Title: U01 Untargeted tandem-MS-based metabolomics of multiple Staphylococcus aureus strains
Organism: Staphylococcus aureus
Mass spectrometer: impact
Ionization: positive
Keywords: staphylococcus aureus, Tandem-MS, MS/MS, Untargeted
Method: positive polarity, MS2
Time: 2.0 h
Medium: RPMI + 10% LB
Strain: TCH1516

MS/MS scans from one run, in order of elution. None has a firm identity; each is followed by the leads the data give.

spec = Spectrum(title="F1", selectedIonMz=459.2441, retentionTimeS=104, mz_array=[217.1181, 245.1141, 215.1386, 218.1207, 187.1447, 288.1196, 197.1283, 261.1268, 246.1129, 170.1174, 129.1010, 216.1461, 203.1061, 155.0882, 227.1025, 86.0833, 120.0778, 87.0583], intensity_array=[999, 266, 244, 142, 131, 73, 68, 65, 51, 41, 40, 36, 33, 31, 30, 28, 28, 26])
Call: Ion C20H35N4O8+, likely [M+H]+ of C20H34N4O8; structure open. Class: Polypeptides. This scan alone may not settle the call.
Possible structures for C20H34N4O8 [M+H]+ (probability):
  CCC(C)C(NC(=O)C(N)CCC(=O)O)C(=O)N1CCCC1C(=O)NC(C(=O)O)C(C)O (in silico), p=8%
  CC(C)CC(NC(=O)C(N)CCC(=O)O)C(=O)N1CCCC1C(=O)NC(C(=O)O)C(C)O (in silico), p=5%
  none of these, p=87%
Peak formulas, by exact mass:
  m/z 246.1129 C14H16NO3+
  m/z 245.1141 C10H17N2O5+
  m/z 217.1181 C9H17N2O4+
  m/z 215.1386 C10H19N2O3+
  m/z 197.1283 C10H17N2O2+
  m/z 187.1447 C9H19N2O2+
  m/z 170.1174 C9H16NO2+

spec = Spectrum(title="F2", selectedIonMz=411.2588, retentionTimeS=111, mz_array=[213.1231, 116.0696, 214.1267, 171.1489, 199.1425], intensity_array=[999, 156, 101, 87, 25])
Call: [M+H]+ of C20H34N4O5; probably CC(C)C(N)C(=O)NC(C(=O)N1CCCC1C(=O)N1CCCC1C(=O)O)C(C)C or a near isomer. Class: Polypeptides.
Possible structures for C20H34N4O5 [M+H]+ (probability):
  CC(C)C(N)C(=O)NC(C(=O)N1CCCC1C(=O)N1CCCC1C(=O)O)C(C)C, p=78%
  none of these, p=22%
Peak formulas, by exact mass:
  m/z 213.1231 C10H17N2O3+ (C10H18N2O2 lost)
  m/z 171.1489 C9H19N2O+
  m/z 116.0696 C5H10NO2+

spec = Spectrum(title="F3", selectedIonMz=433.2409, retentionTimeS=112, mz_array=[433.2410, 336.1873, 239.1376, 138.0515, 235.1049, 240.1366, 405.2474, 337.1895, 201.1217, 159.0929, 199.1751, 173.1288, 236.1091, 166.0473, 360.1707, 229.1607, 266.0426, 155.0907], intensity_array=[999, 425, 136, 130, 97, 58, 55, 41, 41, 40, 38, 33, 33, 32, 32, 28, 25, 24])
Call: [M+Na]+ of C20H34N4O5; a weak lead is CC(C)C(N)C(=O)NC(C(=O)N1CCCC1C(=O)N1CCCC1C(=O)O)C(C)C or something close to it. Class: Polypeptides. This scan alone may not settle the call.
Possible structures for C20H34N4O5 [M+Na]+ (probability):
  CC(C)C(N)C(=O)NC(C(=O)N1CCCC1C(=O)N1CCCC1C(=O)O)C(C)C, p=61%
  none of these, p=39%
Peak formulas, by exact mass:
  m/z 433.2410 precursor
  m/z 405.2474 C19H34N4NaO4+ (CO lost)
  m/z 336.1873 C15H27N3NaO4+ (C5H7NO lost)
  m/z 240.1366 C14H19NNaO+ (C6H15N3O4 lost)
  m/z 229.1607 C8H22N4NaO2+
  m/z 166.0473 C6H9NNaO3+
  m/z 155.0907 C4H12N4NaO+

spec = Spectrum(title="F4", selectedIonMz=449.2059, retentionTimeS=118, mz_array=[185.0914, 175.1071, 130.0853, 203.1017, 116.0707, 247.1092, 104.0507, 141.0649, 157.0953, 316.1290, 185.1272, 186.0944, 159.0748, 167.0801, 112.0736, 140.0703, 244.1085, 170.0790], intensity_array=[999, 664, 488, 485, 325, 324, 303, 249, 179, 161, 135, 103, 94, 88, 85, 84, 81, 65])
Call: [M+H]+ of C18H32N4O7S; a weak lead is CSCCC(NC(=O)C(NC(=O)C(N)C(C)O)C(C)O)C(=O)N1CCCC1C(=O)O or something close to it.
Possible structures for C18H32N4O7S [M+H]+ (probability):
  CSCCC(NC(=O)C(NC(=O)C(N)C(C)O)C(C)O)C(=O)N1CCCC1C(=O)O, p=59%
  none of these, p=41%
Peak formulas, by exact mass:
  m/z 247.1092 C10H19N2O3S+
  m/z 203.1017 C8H15N2O4+
  m/z 185.1272 C9H17N2O2+
  m/z 185.0914 C8H13N2O3+
  m/z 175.1071 C7H15N2O3+
  m/z 167.0801 C8H11N2O2+
  m/z 159.0748 C6H11N2O3+
  m/z 157.0953 C7H13N2O2+
  m/z 141.0649 C6H9N2O2+
  m/z 140.0703 C7H10NO2+
  m/z 130.0853 C6H12NO2+
  m/z 116.0707 C5H10NO2+

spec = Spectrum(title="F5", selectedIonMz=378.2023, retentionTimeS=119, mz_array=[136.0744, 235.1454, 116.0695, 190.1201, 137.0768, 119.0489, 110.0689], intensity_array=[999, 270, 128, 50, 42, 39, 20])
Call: [M+H]+ of C19H27N3O5; probably Tyr-Val-Pro, CC(C)C(NC(=O)C(N)Cc1ccc(O)cc1)C(=O)N1CCCC1C(=O)O or a near isomer.
Possible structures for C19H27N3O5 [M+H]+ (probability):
  Tyr-Val-Pro, CC(C)C(NC(=O)C(N)Cc1ccc(O)cc1)C(=O)N1CCCC1C(=O)O, p=79%
  none of these, p=21%
Peak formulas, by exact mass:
  m/z 136.0744 C8H10NO+
  m/z 116.0695 C5H10NO2+

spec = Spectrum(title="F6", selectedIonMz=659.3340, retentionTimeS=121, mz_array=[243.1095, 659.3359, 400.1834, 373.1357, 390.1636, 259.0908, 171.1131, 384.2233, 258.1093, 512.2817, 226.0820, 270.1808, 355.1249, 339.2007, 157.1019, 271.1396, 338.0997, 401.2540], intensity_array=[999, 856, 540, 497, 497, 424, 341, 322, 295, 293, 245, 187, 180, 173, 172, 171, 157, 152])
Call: Ion C27H47N8O11+, likely [M+H]+ of C27H46N8O11; structure open. This scan alone may not settle the call.
Peak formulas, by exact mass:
  m/z 659.3359 precursor
  m/z 373.1357 C14H21N4O8+
  m/z 270.1808 C13H24N3O3+
  m/z 171.1131 C8H15N2O2+
  m/z 157.1019 C12H13+

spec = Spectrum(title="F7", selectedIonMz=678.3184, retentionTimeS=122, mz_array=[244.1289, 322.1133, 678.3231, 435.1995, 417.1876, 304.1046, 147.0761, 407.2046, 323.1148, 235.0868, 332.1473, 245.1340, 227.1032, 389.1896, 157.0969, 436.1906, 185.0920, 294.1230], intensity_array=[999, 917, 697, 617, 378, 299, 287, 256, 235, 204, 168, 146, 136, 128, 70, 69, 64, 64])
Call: Best ion formula, uncertain: C29H44N9O10+.
Peak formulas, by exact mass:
  m/z 678.3231 precursor
  m/z 294.1230 C17H16N3O2+
  m/z 235.0868 C15H11N2O+
  m/z 185.0920 C8H13N2O3+
  m/z 157.0969 C7H13N2O2+
  m/z 147.0761 C5H11N2O3+

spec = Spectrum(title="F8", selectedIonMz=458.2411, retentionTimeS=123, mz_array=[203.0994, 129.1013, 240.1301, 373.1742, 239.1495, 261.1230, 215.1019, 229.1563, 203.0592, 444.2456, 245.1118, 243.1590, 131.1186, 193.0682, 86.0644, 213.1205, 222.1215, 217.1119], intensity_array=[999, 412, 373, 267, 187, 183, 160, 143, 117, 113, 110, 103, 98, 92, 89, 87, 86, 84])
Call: By mass alone: 131.1186 C6H15N2O+. No confident formula. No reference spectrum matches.

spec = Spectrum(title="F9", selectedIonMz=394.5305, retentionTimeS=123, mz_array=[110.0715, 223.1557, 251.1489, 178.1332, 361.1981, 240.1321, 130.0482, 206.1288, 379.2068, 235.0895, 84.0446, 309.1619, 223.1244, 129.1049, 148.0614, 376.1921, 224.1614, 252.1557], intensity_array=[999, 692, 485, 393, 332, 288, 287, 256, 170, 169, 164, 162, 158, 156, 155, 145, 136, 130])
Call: By mass alone: 84.0446 C4H6NO+. Often a marker: 84.0446 (glutamate or glutamine fragment); isomers are possible. No confident formula. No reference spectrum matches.

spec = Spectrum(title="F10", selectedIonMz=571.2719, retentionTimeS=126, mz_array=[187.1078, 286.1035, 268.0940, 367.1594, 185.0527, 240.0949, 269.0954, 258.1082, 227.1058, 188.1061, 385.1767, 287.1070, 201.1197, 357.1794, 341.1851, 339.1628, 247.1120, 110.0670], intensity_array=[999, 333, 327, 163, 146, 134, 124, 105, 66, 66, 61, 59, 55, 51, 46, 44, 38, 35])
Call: Ion C24H39N6O10+, likely [M+H]+ of C24H38N6O10; structure open.
Peak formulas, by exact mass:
  m/z 385.1767 C21H25N2O5+ (C3H14N4O5 lost)
  m/z 357.1794 C20H25N2O4+
  m/z 341.1851 C20H25N2O3+
  m/z 286.1035 C11H16N3O6+
  m/z 258.1082 C10H16N3O5+
  m/z 227.1058 C15H15O2+
  m/z 188.1061 C12H14NO+
  m/z 187.1078 C8H15N2O3+

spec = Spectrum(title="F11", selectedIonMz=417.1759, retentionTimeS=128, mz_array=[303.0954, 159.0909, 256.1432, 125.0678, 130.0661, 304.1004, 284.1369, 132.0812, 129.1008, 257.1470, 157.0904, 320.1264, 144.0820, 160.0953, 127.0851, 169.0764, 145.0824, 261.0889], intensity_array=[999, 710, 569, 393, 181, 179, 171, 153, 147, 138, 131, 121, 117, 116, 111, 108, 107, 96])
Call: [M+H]+ of C20H24N4O6; probably O=C(O)CC(NC(=O)C(Cc1c[nH]c2ccccc12)NC(=O)C1CCCN1)C(=O)O or a near isomer.
Possible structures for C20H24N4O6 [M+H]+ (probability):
  O=C(O)CC(NC(=O)C(Cc1c[nH]c2ccccc12)NC(=O)C1CCCN1)C(=O)O, p=71%
  none of these, p=29%
Peak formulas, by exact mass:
  m/z 303.0954 C15H15N2O5+ (C5H10N2O lost)
  m/z 284.1369 C16H18N3O2+ (C4H7NO4 lost)
  m/z 261.0889 C18H13O2+ (C2H12N4O4 lost)
  m/z 256.1432 C15H18N3O+ (C5H7NO5 lost)
  m/z 169.0764 C11H9N2+
  m/z 159.0909 C10H11N2+
  m/z 132.0812 C9H10N+
  m/z 130.0661 C9H8N+
  m/z 129.1008 C6H13N2O+
  m/z 127.0851 C6H11N2O+

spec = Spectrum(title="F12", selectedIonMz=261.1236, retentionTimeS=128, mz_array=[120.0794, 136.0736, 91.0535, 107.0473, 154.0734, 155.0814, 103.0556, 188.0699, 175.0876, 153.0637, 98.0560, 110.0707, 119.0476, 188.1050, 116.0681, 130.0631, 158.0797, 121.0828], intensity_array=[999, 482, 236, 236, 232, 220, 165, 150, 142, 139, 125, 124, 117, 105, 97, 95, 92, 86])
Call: [M+H]+ of C14H16N2O3; a weak lead is cyclo(tyrosyl-prolyl), O=C1NC(Cc2ccc(O)cc2)C(=O)N2CCCC12 or something close to it.
Possible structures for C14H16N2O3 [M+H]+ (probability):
  cyclo(tyrosyl-prolyl), O=C1NC(Cc2ccc(O)cc2)C(=O)N2CCCC12, p=19%
  none of these, p=81%
Peak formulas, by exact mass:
  m/z 188.1050 C12H14NO+ (C2H3NO2 lost)
  m/z 188.0699 C11H10NO2+ (C3H7NO lost)
  m/z 158.0797 C7H12NO3+ (C7H5N lost)
  m/z 155.0814 C7H11N2O2+ (C7H6O lost)
  m/z 120.0794 C8H10N+ (C6H7NO3 lost)
  m/z 119.0476 C8H7O+ (C6H10N2O2 lost)
  m/z 91.0535 C7H7+ (C7H10N2O3 lost)

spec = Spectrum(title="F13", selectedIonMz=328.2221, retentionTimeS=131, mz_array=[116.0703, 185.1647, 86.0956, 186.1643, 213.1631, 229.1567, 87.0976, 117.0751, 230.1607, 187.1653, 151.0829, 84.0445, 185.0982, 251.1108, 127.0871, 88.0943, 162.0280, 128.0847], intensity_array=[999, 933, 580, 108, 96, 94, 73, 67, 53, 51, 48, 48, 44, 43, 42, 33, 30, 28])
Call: Ion C16H30N3O4+, likely [M+H]+ of C16H29N3O4; structure open. Class: Carboxylic acids and derivatives.
Possible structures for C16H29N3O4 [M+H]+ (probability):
  Val-Leu-Pro, CC(C)CC(NC(=O)C(N)C(C)C)C(=O)N1CCCC1C(=O)O, p=25%
  Val-Ile-Pro, CCC(C)C(NC(=O)C(N)C(C)C)C(=O)N1CCCC1C(=O)O, p=10%
  none of these, p=65%
Peak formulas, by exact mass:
  m/z 185.1647 C10H21N2O+ (C6H9NO3 lost)
  m/z 127.0871 C6H11N2O+
  m/z 116.0703 C5H10NO2+
  m/z 86.0956 C5H12N+
  m/z 84.0445 C4H6NO+

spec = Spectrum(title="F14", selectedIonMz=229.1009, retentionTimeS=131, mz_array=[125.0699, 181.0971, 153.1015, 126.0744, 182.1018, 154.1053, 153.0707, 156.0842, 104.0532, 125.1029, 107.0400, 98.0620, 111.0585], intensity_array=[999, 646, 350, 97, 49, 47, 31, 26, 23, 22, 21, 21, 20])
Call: [M+H]+ of C10H16N2O2S; a weak lead is cyclo(methionylpropyl), CSCCC1NC(=O)C2CCCN2C1=O or something close to it.
Possible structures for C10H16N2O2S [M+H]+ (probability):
  cyclo(methionylpropyl), CSCCC1NC(=O)C2CCCN2C1=O, p=57%
  none of these, p=43%
Peak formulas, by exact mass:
  m/z 181.0971 C9H13N2O2+ (CH4S lost)
  m/z 153.1015 C8H13N2O+ (C2H4OS lost)
  m/z 125.0699 C6H9N2O+ (C4H8OS lost)

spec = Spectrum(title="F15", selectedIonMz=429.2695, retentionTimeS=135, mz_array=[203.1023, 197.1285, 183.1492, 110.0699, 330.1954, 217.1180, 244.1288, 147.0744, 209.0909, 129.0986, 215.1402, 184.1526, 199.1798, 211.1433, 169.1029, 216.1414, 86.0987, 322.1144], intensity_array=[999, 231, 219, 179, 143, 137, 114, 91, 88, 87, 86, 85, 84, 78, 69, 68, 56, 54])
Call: Best ion formula, uncertain: C20H37N4O6+.
Peak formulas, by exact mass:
  m/z 244.1288 C10H18N3O4+ (C10H19NO2 lost)
  m/z 217.1180 C9H17N2O4+
  m/z 211.1433 C11H19N2O2+
  m/z 209.0909 C10H13N2O3+
  m/z 203.1023 C8H15N2O4+
  m/z 199.1798 C11H23N2O+
  m/z 197.1285 C10H17N2O2+
  m/z 183.1492 C10H19N2O+
  m/z 110.0699 C5H8N3+

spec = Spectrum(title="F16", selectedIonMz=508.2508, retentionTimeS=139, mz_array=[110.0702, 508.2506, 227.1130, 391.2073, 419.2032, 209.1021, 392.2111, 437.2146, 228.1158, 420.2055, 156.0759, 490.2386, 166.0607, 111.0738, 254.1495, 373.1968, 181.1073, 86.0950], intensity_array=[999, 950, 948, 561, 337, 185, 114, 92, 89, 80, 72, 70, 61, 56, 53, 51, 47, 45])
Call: Ion C22H34N7O7+, likely [M+H]+ of C22H33N7O7; structure open. Class: Polypeptides.
Possible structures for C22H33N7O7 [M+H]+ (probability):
  CC(C)CC(NC(=O)CNC(=O)C1CCC(=O)N1)C(=O)NC(Cc1cnc[nH]1)C(=O)NC(C)C(=O)O (in silico), p=12%
  CCC(C)C(NC(=O)CNC(=O)C1CCC(=O)N1)C(=O)NC(Cc1cnc[nH]1)C(=O)NC(C)C(=O)O (in silico), p=7%
  none of these, p=81%
Peak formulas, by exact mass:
  m/z 508.2506 precursor
  m/z 490.2386 C22H32N7O6+ (H2O lost)
  m/z 437.2146 C19H29N6O6+ (C3H5NO lost)
  m/z 419.2032 C19H27N6O5+ (C3H7NO2 lost)
  m/z 391.2073 C18H27N6O4+ (C4H7NO3 lost)
  m/z 254.1495 C12H20N3O3+
  m/z 166.0607 C7H8N3O2+
  m/z 156.0759 C6H10N3O2+
  m/z 110.0702 C5H8N3+
  m/z 86.0950 C5H12N+

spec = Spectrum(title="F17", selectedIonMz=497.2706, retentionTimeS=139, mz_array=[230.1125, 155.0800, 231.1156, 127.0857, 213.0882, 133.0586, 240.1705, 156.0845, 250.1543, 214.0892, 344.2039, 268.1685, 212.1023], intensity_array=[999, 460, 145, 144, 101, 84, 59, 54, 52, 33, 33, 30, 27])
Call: [M+H]+ of C22H36N6O7; a weak lead is CCC(C)C(NC(=O)C1CCCN1C(=O)CN)C(=O)N1CCCC1C(=O)NC(CC(N)=O)C(=O)O or something close to it. Class: Polypeptides.
Possible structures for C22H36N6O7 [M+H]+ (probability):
  CCC(C)C(NC(=O)C1CCCN1C(=O)CN)C(=O)N1CCCC1C(=O)NC(CC(N)=O)C(=O)O, p=30%
  CC(C)CC(NC(=O)C1CCCN1C(=O)CN)C(=O)N1CCCC1C(=O)NC(CC(N)=O)C(=O)O (in silico), p=10%
  none of these, p=60%
Peak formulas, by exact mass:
  m/z 250.1543 C13H20N3O2+
  m/z 240.1705 C12H22N3O2+
  m/z 230.1125 C9H16N3O4+
  m/z 213.0882 C10H9N6+
  m/z 155.0800 C7H11N2O2+
  m/z 127.0857 C6H11N2O+

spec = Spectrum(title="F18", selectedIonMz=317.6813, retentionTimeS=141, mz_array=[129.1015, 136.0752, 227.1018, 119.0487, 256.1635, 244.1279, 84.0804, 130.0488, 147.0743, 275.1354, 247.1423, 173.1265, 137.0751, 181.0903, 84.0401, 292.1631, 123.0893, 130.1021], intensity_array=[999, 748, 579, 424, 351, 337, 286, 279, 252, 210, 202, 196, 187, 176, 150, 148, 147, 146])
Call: By mass alone: 84.0804 C5H10N+. Often a marker: 84.0804 (lysine or pipecolate immonium); isomers are possible. No confident formula. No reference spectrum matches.

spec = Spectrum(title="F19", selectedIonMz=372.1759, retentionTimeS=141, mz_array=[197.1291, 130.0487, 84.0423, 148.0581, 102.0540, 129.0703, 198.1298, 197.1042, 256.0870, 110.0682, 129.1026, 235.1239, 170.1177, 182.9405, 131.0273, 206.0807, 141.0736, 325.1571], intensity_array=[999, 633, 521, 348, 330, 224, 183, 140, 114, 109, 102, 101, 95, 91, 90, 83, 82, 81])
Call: Best ion formula, uncertain: C16H26N3O7+.
Peak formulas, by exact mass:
  m/z 206.0807 C11H12NO3+ (C5H14N2O4 lost)
  m/z 197.1291 C10H17N2O2+ (C6H9NO5 lost)
  m/z 170.1177 C9H16NO2+
  m/z 130.0487 C5H8NO3+
  m/z 129.1026 C6H13N2O+
  m/z 129.0703 C10H9+
  m/z 102.0540 C4H8NO2+

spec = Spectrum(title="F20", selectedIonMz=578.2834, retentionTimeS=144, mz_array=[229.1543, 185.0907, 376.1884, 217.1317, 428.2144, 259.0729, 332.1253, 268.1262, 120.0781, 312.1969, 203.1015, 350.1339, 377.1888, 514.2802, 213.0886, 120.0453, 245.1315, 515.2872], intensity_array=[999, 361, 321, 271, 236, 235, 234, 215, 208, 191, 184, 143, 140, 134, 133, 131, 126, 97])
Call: Best ion formula, uncertain: C24H44N5O9S+. This scan alone may not settle the call.
Peak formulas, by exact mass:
  m/z 376.1884 C16H30N3O5S+
  m/z 332.1253 C13H22N3O5S+
  m/z 229.1543 C11H21N2O3+
  m/z 217.1317 C13H17N2O+
  m/z 203.1015 C8H15N2O4+
  m/z 185.0907 C8H13N2O3+
  m/z 120.0453 C7H6NO+

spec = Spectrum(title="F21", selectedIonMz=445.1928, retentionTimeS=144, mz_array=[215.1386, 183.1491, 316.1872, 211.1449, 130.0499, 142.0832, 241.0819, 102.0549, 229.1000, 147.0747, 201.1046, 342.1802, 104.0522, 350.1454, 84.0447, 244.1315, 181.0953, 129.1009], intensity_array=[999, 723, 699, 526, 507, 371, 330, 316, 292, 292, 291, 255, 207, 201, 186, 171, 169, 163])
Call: By mass alone: 147.0747 C5H11N2O3+, 130.0499 C5H8NO3+, 102.0549 C4H8NO2+, 84.0447 C4H6NO+. Often a marker: 84.0447 (glutamate or glutamine fragment); isomers are possible. Candidate ion formulas, none certain: C18H29N4O9+ 0.08. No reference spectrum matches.

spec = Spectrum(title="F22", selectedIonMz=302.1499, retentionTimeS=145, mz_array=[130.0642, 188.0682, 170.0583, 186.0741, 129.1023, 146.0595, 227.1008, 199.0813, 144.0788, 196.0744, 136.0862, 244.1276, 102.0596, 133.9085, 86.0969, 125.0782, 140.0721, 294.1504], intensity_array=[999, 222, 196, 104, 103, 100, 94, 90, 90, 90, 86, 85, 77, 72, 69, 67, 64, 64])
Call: Ion C16H20N3O3+, likely [M+H]+ of C16H19N3O3; structure open.
Peak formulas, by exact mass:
  m/z 196.0744 C13H10NO+ (C3H10N2O2 lost)
  m/z 170.0583 C11H8NO+ (C5H12N2O2 lost)
  m/z 146.0595 C9H8NO+ (C7H12N2O2 lost)
  m/z 136.0862 C7H10N3+ (C9H10O3 lost)
  m/z 130.0642 C9H8N+ (C7H12N2O3 lost)
  m/z 129.1023 C6H13N2O+ (C10H7NO2 lost)
  m/z 86.0969 C5H12N+

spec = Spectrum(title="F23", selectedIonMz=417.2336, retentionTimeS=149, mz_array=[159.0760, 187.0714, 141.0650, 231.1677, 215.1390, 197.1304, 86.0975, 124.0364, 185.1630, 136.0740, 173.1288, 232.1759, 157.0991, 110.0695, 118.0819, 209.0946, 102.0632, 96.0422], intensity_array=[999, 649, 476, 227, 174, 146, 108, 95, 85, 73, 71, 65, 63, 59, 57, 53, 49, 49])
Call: Ion C18H33N4O7+, likely [M+H]+ of C18H32N4O7; structure open.
Peak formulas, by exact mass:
  m/z 231.1677 C11H23N2O3+ (C7H10N2O4 lost)
  m/z 215.1390 C10H19N2O3+
  m/z 209.0946 C15H13O+
  m/z 197.1304 C15H17+
  m/z 187.0714 C7H11N2O4+
  m/z 185.1630 C10H21N2O+
  m/z 173.1288 C8H17N2O2+
  m/z 159.0760 C6H11N2O3+
  m/z 141.0650 C6H9N2O2+
  m/z 110.0695 C5H8N3+
  m/z 86.0975 C5H12N+

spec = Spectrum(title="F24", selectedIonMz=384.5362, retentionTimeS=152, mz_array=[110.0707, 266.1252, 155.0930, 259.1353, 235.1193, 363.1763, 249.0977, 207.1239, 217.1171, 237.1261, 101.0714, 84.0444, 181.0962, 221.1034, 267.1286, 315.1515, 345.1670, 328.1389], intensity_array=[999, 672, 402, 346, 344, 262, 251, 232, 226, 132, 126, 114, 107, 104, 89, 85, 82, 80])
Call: By mass alone: 101.0714 C4H9N2O+, 84.0444 C4H6NO+. No confident formula. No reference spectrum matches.

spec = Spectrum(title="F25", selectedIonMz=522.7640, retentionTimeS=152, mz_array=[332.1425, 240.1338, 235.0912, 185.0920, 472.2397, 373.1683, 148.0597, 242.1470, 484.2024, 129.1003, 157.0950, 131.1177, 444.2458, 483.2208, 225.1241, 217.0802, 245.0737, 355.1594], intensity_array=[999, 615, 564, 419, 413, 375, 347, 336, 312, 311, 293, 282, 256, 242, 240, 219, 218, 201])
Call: No confident formula. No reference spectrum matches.
